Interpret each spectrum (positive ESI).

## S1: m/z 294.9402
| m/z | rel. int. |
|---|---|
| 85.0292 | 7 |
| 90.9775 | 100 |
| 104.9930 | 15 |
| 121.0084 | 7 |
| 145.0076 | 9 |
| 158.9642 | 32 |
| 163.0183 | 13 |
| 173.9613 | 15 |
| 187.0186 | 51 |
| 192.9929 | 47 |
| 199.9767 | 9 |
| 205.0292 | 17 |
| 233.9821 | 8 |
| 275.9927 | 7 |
By mass alone: 85.0292 C4H5O2+. No formula scored well. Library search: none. tR 84 s.

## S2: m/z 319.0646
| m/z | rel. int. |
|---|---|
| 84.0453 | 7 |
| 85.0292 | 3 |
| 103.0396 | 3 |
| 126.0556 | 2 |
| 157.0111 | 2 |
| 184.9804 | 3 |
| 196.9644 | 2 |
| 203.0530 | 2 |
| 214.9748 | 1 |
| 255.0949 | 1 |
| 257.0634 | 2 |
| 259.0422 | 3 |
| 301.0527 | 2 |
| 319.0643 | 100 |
Ion formula probably C10H16NaO10+. tR 86 s.

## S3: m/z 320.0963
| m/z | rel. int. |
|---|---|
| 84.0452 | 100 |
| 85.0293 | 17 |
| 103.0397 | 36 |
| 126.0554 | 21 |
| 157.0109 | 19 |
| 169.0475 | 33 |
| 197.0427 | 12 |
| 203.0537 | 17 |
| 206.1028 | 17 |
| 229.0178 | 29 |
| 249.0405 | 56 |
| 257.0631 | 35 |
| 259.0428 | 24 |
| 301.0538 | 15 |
By mass alone: 126.0554 C6H8NO2+, 103.0397 C4H7O3+, 85.0293 C4H5O2+, 84.0452 C4H6NO+. Possible markers: 84.0452 (glutamate or glutamine fragment). No formula scored well. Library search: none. tR 90 s.

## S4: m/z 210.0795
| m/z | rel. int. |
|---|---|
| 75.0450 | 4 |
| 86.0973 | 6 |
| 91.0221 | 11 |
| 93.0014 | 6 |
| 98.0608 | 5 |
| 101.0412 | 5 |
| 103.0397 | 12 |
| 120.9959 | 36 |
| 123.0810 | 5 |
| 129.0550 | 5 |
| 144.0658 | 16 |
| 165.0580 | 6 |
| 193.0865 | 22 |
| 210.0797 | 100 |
Ion formula probably C7H16NO4S+. (p = 0.71). tR 90 s.
Assigned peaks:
m/z 75.0450 C3H7O2+
m/z 86.0973 C5H12N+
m/z 91.0221 C3H7OS+
m/z 93.0014 C2H5O2S+
m/z 98.0608 C5H8NO+
m/z 103.0397 C4H7O3+
m/z 120.9959 C3H5O3S+ (C4H11NO lost)
m/z 129.0550 C6H9O3+ (CH7NOS lost)
m/z 144.0658 C6H10NO3+ (CH6OS lost)
m/z 165.0580 C6H13O3S+ (CH3NO lost)
m/z 210.0797 C7H16NO4S+ (precursor)
Possible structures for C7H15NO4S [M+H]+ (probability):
3[N-Morpholino]propane sulfonic acid, O=S(=O)(O)CCCN1CCOCC1, p=0.21
not listed, p=0.79

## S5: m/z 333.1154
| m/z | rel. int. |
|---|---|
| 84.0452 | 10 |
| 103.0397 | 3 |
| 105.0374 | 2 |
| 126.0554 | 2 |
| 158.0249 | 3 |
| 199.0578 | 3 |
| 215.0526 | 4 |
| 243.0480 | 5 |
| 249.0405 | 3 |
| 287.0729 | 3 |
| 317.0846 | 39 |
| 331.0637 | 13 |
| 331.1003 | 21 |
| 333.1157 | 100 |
By mass alone: 126.0554 C6H8NO2+, 103.0397 C4H7O3+, 84.0452 C4H6NO+. Possible markers: 84.0452 (glutamate or glutamine fragment). No formula scored well. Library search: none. tR 90 s.

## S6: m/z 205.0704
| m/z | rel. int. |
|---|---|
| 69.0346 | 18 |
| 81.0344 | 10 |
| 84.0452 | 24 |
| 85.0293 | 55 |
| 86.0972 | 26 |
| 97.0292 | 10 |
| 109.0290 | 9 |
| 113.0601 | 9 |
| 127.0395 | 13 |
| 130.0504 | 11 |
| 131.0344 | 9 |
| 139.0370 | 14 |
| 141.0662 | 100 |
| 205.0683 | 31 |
By mass alone: 141.0662 C6H9N2O2+, 130.0504 C5H8NO3+, 127.0395 C6H7O3+, 113.0601 C6H9O2+, 97.0292 C5H5O2+, 85.0293 C4H5O2+, 84.0452 C4H6NO+, 81.0344 C5H5O+. Possible markers: 84.0452 (glutamate or glutamine fragment). No formula scored well. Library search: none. tR 91 s.

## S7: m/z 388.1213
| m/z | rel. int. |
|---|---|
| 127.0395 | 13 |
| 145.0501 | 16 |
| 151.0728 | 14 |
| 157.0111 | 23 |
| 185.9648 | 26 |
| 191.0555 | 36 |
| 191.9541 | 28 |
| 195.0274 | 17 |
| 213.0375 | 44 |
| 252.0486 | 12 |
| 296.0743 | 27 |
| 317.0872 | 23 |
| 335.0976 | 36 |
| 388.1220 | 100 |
Ion formula probably C14H23NNaO10+. Another ion of the same compound would help confirm this. (p = 0.67). tR 91 s.
Assigned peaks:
m/z 127.0395 C6H7O3+
m/z 145.0501 C6H9O4+
m/z 151.0728 C7H12NaO2+
m/z 157.0111 C4H6NaO5+
m/z 185.9648 C3HNNaO7+
m/z 191.0555 C7H11O6+
m/z 191.9541 C4O9+•
m/z 195.0274 C7H8NaO5+
m/z 213.0375 C7H10NaO6+
m/z 252.0486 C9H11NNaO6+
m/z 296.0743 C11H15NNaO7+ (C3H8O3 lost)
m/z 317.0872 C13H17O9+ (CH6NNaO lost)
m/z 388.1220 C14H23NNaO10+ (precursor)

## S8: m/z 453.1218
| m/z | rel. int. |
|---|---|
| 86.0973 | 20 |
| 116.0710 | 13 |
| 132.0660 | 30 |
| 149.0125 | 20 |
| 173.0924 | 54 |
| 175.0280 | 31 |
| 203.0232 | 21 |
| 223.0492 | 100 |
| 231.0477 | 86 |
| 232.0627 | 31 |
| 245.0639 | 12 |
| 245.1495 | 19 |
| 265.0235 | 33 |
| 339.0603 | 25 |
By mass alone: 173.0924 C7H13N2O3+, 132.0660 C5H10NO3+, 116.0710 C5H10NO2+, 86.0973 C5H12N+. Possible markers: 86.0973 (leucine or isoleucine immonium). No formula scored well. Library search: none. tR 91 s.

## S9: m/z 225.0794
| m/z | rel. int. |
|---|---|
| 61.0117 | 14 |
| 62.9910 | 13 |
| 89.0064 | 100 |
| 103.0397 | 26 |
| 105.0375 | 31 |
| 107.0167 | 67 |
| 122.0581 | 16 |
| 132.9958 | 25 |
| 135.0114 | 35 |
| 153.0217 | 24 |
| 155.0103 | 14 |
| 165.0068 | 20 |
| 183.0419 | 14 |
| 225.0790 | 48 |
Ion formula probably C8H17O5S+. (p = 0.58). tR 93 s.
Assigned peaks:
m/z 61.0117 C2H5S+
m/z 62.9910 CH3OS+
m/z 89.0064 C3H5OS+
m/z 103.0397 C4H7O3+
m/z 105.0375 C4H9OS+
m/z 107.0167 C3H7O2S+
m/z 135.0114 C4H7O3S+ (C4H10O2 lost)
m/z 153.0217 C4H9O4S+ (C4H8O lost)
m/z 225.0790 C8H17O5S+ (precursor)

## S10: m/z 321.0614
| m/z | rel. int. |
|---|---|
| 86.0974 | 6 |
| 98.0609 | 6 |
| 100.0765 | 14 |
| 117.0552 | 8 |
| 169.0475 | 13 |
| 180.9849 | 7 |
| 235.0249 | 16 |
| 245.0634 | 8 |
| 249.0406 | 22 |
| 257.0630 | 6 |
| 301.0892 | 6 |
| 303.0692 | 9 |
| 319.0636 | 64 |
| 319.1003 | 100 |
By mass alone: 117.0552 C5H9O3+, 100.0765 C5H10NO+, 98.0609 C5H8NO+, 86.0974 C5H12N+. No formula scored well. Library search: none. tR 94 s.

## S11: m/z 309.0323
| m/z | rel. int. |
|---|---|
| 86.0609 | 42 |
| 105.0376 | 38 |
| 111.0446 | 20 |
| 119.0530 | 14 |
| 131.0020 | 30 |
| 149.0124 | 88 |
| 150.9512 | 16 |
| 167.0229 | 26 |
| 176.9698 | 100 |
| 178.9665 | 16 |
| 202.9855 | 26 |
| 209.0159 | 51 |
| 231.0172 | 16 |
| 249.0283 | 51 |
By mass alone: 86.0609 C4H8NO+. No formula scored well. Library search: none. tR 98 s.

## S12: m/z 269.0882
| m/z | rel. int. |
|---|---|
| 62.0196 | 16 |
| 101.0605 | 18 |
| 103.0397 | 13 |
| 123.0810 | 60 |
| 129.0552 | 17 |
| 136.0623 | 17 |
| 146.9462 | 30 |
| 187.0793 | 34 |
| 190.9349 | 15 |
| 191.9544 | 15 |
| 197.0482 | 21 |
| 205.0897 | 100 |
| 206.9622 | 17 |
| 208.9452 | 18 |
By mass alone: 136.0623 C5H6N5+, 129.0552 C6H9O3+, 123.0810 C8H11O+, 103.0397 C4H7O3+, 101.0605 C5H9O2+. Possible markers: 136.0623 (protonated adenine). Tentative formulas, best first: C10H21O4S2+ (score 0.08, explains 43%). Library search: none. tR 101 s.

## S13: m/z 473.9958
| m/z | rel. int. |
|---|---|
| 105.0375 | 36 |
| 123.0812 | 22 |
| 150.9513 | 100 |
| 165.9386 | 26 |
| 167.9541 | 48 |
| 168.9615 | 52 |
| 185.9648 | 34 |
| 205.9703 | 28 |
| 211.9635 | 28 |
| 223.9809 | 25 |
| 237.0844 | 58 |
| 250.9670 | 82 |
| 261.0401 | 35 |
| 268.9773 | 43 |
Likely inorganic or metal-containing ion. (p = 0.80). tR 102 s.

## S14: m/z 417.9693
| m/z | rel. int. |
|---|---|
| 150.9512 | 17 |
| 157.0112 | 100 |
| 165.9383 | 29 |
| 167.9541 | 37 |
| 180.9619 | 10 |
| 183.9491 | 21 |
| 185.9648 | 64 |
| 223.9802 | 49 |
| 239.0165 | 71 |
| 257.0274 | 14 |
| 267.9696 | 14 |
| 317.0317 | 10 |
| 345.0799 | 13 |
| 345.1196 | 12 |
No formula scored well. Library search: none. tR 104 s.

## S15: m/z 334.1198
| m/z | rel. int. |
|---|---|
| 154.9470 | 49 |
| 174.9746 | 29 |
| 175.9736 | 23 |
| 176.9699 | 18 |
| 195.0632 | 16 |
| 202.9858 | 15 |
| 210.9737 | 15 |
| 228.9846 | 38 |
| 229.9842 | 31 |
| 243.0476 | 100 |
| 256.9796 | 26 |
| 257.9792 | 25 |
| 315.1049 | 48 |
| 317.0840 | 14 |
No formula scored well. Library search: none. tR 104 s.

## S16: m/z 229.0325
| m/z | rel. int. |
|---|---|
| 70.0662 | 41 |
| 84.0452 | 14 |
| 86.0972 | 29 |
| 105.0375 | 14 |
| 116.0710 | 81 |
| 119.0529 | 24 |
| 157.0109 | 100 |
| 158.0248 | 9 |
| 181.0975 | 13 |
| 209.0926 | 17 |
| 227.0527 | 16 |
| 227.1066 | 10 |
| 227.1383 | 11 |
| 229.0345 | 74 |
No formula scored well. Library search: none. tR 110 s.

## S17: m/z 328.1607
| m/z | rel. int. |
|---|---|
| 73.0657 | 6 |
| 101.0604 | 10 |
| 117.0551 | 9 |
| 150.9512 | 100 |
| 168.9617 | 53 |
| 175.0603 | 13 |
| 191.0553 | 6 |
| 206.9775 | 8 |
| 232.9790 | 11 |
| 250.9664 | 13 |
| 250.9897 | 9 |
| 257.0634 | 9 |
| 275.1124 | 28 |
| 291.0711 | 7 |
Ion formula probably C12H26NO9+. Another ion of the same compound would help confirm this. Some main peaks are unassigned, so the spectrum may be mixed. tR 113 s.

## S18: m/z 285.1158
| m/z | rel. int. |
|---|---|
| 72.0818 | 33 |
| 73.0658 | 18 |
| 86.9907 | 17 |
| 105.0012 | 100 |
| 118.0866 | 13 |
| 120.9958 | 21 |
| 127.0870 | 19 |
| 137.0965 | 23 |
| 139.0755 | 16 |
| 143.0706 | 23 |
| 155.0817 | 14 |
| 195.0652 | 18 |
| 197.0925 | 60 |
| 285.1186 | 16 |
By mass alone: 143.0706 C7H11O3+, 137.0965 C9H13O+, 127.0870 C6H11N2O+, 118.0866 C5H12NO2+, 73.0658 C4H9O+, 72.0818 C4H10N+. No formula scored well. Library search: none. tR 115 s.

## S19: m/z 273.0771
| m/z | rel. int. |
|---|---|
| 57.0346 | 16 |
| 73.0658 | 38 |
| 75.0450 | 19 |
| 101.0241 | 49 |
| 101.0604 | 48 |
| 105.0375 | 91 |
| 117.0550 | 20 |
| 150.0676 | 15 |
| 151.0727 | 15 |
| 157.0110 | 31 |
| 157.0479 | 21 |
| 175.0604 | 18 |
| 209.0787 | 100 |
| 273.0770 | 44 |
By mass alone: 117.0550 C5H9O3+, 101.0604 C5H9O2+, 101.0241 C4H5O3+, 75.0450 C3H7O2+, 73.0658 C4H9O+. No formula scored well. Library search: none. tR 118 s.

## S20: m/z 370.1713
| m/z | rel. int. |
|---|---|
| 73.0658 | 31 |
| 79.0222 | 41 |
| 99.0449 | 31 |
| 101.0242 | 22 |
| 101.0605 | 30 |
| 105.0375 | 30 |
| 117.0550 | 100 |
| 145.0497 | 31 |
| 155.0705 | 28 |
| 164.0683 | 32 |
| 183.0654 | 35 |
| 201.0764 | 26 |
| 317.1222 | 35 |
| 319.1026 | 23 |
By mass alone: 117.0550 C5H9O3+, 101.0605 C5H9O2+, 101.0242 C4H5O3+, 99.0449 C5H7O2+. No formula scored well. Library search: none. tR 119 s.

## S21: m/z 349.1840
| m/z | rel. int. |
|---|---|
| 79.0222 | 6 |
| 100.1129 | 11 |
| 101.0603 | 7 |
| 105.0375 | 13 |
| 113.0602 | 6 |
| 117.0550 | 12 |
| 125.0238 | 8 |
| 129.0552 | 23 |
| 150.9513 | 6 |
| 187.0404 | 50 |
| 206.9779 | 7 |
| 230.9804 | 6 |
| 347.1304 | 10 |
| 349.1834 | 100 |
By mass alone: 129.0552 C6H9O3+, 125.0238 C6H5O3+, 117.0550 C5H9O3+, 113.0602 C6H9O2+, 101.0603 C5H9O2+, 100.1129 C6H14N+. No formula scored well. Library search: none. tR 119 s.

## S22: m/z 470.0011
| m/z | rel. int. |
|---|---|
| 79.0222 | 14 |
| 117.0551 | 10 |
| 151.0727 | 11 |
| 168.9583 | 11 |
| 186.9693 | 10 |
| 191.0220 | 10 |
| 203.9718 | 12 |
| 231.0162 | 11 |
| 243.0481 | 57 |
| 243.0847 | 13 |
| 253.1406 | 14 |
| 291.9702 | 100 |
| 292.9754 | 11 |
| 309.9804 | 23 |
By mass alone: 117.0551 C5H9O3+. No formula scored well. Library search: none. tR 121 s.

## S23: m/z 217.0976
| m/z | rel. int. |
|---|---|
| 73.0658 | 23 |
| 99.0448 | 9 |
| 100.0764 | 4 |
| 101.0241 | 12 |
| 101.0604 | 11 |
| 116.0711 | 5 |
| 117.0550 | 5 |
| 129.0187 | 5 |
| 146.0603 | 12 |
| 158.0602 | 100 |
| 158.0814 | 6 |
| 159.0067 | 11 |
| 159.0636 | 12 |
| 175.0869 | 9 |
Ion formula probably C12H13N2O2+. Another ion of the same compound would help confirm this. (p = 0.88). tR 122 s.
Assigned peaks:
m/z 73.0658 C4H9O+
m/z 99.0448 C5H7O2+
m/z 101.0604 C5H9O2+
m/z 146.0603 C9H8NO+ (C3H5NO lost)
m/z 158.0602 C10H8NO+ (C2H5NO lost)
m/z 175.0869 C10H11N2O+ (C2H2O lost)

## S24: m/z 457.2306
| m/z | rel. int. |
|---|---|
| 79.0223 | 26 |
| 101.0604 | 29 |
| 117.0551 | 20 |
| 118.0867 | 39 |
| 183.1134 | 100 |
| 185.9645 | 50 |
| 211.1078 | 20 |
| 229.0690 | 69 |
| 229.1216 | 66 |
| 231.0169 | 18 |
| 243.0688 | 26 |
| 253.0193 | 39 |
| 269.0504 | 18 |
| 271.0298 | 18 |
Ion formula probably C20H33N4O8+. Another ion of the same compound would help confirm this. (p = 0.51). tR 124 s.
Assigned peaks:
m/z 101.0604 C5H9O2+
m/z 117.0551 C5H9O3+
m/z 118.0867 C5H12NO2+
m/z 183.1134 C9H15N2O2+
m/z 211.1078 C10H15N2O3+
m/z 229.0690 C8H11N3O5+•
m/z 229.1216 C13H15N3O+•
m/z 243.0688 C17H9NO+•

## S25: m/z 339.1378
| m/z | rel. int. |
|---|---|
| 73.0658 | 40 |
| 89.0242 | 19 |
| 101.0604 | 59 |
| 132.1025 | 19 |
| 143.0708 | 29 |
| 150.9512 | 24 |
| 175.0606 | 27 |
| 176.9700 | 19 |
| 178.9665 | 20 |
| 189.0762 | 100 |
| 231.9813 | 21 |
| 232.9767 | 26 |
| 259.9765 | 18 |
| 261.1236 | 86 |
By mass alone: 143.0708 C7H11O3+, 132.1025 C6H14NO2+, 101.0604 C5H9O2+, 89.0242 C3H5O3+, 73.0658 C4H9O+. No formula scored well. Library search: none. tR 128 s.

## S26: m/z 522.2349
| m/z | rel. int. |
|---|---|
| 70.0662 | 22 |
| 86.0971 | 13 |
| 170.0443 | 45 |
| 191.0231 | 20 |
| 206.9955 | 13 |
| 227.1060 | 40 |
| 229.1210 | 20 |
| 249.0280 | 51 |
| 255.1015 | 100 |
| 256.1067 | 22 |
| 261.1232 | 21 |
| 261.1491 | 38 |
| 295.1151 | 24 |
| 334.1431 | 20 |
By mass alone: 86.0971 C5H12N+. No formula scored well. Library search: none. tR 130 s.

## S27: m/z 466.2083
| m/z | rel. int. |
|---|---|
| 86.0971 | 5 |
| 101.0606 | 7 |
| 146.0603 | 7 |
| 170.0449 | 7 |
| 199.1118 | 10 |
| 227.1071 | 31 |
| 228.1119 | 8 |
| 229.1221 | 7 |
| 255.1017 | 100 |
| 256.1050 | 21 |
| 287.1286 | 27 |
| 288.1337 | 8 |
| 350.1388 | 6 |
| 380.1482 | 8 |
By mass alone: 101.0606 C5H9O2+, 86.0971 C5H12N+. No formula scored well. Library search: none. tR 130 s.

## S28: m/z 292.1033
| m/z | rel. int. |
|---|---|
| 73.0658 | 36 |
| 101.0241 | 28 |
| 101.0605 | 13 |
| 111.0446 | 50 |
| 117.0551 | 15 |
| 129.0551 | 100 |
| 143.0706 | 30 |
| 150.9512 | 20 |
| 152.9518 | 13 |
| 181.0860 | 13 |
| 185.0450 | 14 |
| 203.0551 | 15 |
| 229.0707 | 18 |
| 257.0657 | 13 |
By mass alone: 143.0706 C7H11O3+, 129.0551 C6H9O3+, 117.0551 C5H9O3+, 111.0446 C6H7O2+, 101.0605 C5H9O2+, 101.0241 C4H5O3+, 73.0658 C4H9O+. Tentative formulas, best first: C11H18NO8+ (score 0.45, explains 87%). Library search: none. tR 133 s.

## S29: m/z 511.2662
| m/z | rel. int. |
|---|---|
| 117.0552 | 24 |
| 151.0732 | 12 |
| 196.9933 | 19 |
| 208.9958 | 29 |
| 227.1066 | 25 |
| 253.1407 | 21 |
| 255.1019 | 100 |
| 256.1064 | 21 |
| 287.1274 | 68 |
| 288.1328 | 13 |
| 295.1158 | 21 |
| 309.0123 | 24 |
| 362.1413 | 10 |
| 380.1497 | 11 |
Ion formula probably C28H40NaO7+. (p = 0.83). tR 134 s.
Assigned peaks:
m/z 117.0552 C5H9O3+
m/z 151.0732 C7H12NaO2+
m/z 227.1066 C15H15O2+
m/z 253.1407 C12H22NaO4+
m/z 255.1019 C16H15O3+
m/z 295.1158 C13H20NaO6+

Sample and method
Sample origin: Fusarium fujikuroi
Instrument: Q Exactive
Medium: low-nitrogen ICI medium (6 mM NH4NO3)
Material: culture extract
Treatment: unconditioned medium control
Project: Fusarium
Repository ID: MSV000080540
